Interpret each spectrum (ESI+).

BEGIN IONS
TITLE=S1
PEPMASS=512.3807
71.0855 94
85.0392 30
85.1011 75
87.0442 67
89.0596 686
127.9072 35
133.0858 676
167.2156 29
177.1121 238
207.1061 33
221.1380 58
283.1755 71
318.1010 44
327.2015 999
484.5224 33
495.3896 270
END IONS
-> Small ions: 89.0596 C4H9O2+, 87.0442 C4H7O2+, 85.1011 C6H13+, 71.0855 C5H11+. No confident formula. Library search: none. Elutes at 3.0 min. Collision energy 35.

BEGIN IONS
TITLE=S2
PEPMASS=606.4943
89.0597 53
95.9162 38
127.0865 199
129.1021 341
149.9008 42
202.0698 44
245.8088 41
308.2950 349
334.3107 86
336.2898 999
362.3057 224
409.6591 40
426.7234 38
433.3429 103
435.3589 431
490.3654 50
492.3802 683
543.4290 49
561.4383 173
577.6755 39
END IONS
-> Small ions: 129.1021 C6H13N2O+, 127.0865 C6H11N2O+, 89.0597 C4H9O2+. No confident formula. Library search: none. Elutes at 3.0 min. Collision energy 35.

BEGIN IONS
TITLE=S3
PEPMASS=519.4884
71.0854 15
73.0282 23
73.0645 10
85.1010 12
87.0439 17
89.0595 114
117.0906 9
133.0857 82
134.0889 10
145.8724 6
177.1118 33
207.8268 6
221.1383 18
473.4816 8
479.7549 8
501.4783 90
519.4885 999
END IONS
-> Precursor loses H2O to 501.4783. Small ions: 117.0906 C6H13O2+, 89.0595 C4H9O2+, 87.0439 C4H7O2+, 85.1010 C6H13+, 73.0645 C4H9O+, 73.0282 C3H5O2+, 71.0854 C5H11+. No confident formula. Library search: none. The spectrum may be mixed. Elutes at 3.0 min. Collision energy 35.

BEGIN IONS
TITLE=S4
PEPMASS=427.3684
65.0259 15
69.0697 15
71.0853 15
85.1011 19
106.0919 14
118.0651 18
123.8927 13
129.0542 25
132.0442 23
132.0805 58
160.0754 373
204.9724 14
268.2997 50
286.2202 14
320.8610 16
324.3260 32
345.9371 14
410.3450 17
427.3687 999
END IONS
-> Tentatively CCCCCCCCC=CCCCCCCCCNCCc1c[nH]c2ccc(O)cc12 or a related isomer (C28H46N2O, [M+H]+). Elutes at 3.0 min. Collision energy 35.
Ranked candidates for C28H46N2O [M+H]+: CCCCCCCCC=CCCCCCCCCNCCc1c[nH]c2ccc(O)cc12 (0.53); other (0.47)
Fragment ions: 427.3687 precursor; 324.3260 C21H42NO+; 268.2997 C18H38N+; 160.0754 C10H10NO+; 132.0805 C9H10N+; 132.0442 C8H6NO+; 118.0651 C8H8N+; 85.1011 C6H13+; 69.0697 C5H9+

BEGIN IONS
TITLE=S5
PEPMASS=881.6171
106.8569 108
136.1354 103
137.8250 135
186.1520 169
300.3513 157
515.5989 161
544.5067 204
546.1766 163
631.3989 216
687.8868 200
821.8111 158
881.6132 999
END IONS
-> Tentative composition C44H90NaO15+. Another ion of the same compound would help confirm this. Much of the strong signal is not assigned to this ion. Elutes at 3.0 min. Collision energy 35.

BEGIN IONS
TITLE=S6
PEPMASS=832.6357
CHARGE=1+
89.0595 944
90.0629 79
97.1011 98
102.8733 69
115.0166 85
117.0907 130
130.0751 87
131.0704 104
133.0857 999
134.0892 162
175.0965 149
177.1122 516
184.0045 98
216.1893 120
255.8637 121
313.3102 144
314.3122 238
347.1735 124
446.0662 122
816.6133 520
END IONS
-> Tentatively CCCCCCCCCCCCCCCCOCCOCCOCCOCCOCCOCCOCCOCCOCCOCCOCCOCCOCCO or a related isomer (C42H86O14, [M+NH4]+). Elutes at 3.0 min. Collision energy 35.
Ranked candidates for C42H86O14 [M+NH4]+: CCCCCCCCCCCCCCCCOCCOCCOCCOCCOCCOCCOCCOCCOCCOCCOCCOCCOCCO (0.54); other (0.46)
Fragment ions: 347.1735 C19H25NO5+•; 313.3102 C20H41O2+; 177.1122 C8H17O4+; 175.0965 C8H15O4+; 131.0704 C6H11O3+; 117.0907 C6H13O2+; 97.1011 C7H13+; 89.0595 C4H9O2+

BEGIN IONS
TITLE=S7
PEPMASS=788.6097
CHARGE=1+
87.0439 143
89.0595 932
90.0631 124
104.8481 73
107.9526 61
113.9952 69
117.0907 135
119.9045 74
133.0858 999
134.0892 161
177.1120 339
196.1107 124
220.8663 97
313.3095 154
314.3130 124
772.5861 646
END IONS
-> Tentatively CCCCCCCCCCCCCCCCOCCOCCOCCOCCOCCOCCOCCOCCOCCOCCOCCOCCO or a related isomer (C40H82O13, [M+NH4]+). Elutes at 3.0 min. Collision energy 35.
Ranked candidates for C40H82O13 [M+NH4]+: CCCCCCCCCCCCCCCCOCCOCCOCCOCCOCCOCCOCCOCCOCCOCCOCCOCCO (0.52); other (0.48)
Fragment ions: 313.3095 C20H41O2+; 177.1120 C8H17O4+; 117.0907 C6H13O2+; 89.0595 C4H9O2+; 87.0439 C4H7O2+

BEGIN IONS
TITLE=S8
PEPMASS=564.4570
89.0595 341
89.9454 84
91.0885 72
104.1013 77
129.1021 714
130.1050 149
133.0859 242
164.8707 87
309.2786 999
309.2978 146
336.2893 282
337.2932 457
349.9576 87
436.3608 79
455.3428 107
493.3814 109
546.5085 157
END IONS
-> Tentative composition C32H59N4O4+. What was isolated is the M+1 isotope of that ion. Elutes at 3.0 min. Collision energy 35.

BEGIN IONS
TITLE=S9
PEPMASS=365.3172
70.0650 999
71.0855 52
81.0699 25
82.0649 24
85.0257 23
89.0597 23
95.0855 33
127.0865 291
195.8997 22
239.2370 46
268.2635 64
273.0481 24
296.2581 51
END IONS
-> Formula candidates: C22H41N2O2+ (84% of fragment height). Top candidate: [M+H]+ of C22H40N2O2. If C22H41N2O2+: fragments: 296.2581 C18H34NO2+, 268.2635 C17H34NO+, 239.2370 C16H31O+, 127.0865 C6H11N2O+, 71.0855 C5H11+, 70.0650 C4H8N+. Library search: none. Elutes at 3.0 min. Collision energy 35.

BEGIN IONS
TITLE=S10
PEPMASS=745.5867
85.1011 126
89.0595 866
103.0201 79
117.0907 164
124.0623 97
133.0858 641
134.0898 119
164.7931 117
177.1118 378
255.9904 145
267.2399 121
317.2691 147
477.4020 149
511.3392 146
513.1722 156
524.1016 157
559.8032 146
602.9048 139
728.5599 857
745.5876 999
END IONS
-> Tentative composition C38H82NO12+. What was isolated is the M+1 isotope of that ion. Elutes at 3.0 min. Collision energy 35.

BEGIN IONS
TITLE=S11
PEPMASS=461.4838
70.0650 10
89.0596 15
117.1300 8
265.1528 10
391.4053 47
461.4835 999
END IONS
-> Tentative composition C31H61N2+. Elutes at 3.1 min. Collision energy 35.
Ranked candidates for C31H61N2 [M]+: 1-butyl-2-nonadecyl-3-pentylimidazol-3-ium, CCCCCCCCCCCCCCCCCCCc1n(CCCC)cc[n+]1CCCCC (0.07); 1-octyl-2-pentadecyl-3-pentylimidazol-3-ium, CCCCCCCCCCCCCCCc1n(CCCCCCCC)cc[n+]1CCCCC (0.04); other (0.89)
Fragment ions: 461.4835 precursor; 391.4053 C26H51N2+ loss of C5H10; 70.0650 C4H8N+

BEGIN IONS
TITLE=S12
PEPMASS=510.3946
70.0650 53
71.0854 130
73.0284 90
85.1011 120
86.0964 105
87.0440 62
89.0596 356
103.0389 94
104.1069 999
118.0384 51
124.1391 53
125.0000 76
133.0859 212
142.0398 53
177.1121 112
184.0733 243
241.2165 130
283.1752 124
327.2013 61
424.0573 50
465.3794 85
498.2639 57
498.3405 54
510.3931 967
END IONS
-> Ion C26H57NO6P+, likely [M+H]+ of C26H56NO6P; structure open. Likely class: Glycerophospholipids. The spectrum may be mixed. Elutes at 3.1 min. Collision energy 35.
Fragment ions: 510.3931 precursor; 241.2165 C15H29O2+; 184.0733 C5H15NO4P+; 125.0000 C2H6O4P+; 104.1069 C5H14NO+; 103.0389 C4H7O3+; 87.0440 C4H7O2+; 86.0964 C5H12N+; 85.1011 C6H13+; 73.0284 C3H5O2+; 71.0854 C5H11+; 70.0650 C4H8N+

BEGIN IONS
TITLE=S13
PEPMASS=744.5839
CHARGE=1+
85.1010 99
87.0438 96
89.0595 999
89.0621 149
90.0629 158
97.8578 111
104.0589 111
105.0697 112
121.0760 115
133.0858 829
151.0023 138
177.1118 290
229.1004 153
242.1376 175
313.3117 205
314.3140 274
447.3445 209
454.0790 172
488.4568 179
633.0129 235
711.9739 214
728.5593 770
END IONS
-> Tentative composition C38H82NO12+. Elutes at 3.1 min. Collision energy 35.

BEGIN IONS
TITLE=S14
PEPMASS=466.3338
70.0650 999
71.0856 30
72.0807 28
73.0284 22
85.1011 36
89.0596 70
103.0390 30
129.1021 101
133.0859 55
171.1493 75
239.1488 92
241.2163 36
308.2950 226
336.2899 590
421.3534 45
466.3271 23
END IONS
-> Small ions: 171.1493 C9H19N2O+, 129.1021 C6H13N2O+, 89.0596 C4H9O2+, 70.0650 C4H8N+. Formula candidates: C27H48NO3S+ (76% of fragment height). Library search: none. Elutes at 3.1 min. Collision energy 35.

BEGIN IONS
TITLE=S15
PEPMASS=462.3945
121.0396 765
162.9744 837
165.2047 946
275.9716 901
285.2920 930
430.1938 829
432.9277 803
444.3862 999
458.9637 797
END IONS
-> Tentative composition C29H52NO3+. A better scan would help confirm this. Elutes at 3.1 min. Collision energy 35.

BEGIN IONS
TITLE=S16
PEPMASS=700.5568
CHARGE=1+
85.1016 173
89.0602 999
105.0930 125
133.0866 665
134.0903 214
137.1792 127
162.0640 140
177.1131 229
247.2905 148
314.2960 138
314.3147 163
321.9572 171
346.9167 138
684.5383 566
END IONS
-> Ion C36H78NO11+, likely [M+NH4]+ of C36H74O11; structure open. Elutes at 3.1 min. Collision energy 35.

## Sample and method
Organism or sample type: Homo sapiens
Mass spectrometer: Obitrap ID-X Tribrid
Study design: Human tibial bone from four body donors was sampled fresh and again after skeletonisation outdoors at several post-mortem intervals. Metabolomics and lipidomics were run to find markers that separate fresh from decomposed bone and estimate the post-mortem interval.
Clinical group: deceased body donor
Time: 834 days post-mortem
Decomposition stage: Skeletonised
Material: tibial bone
Method: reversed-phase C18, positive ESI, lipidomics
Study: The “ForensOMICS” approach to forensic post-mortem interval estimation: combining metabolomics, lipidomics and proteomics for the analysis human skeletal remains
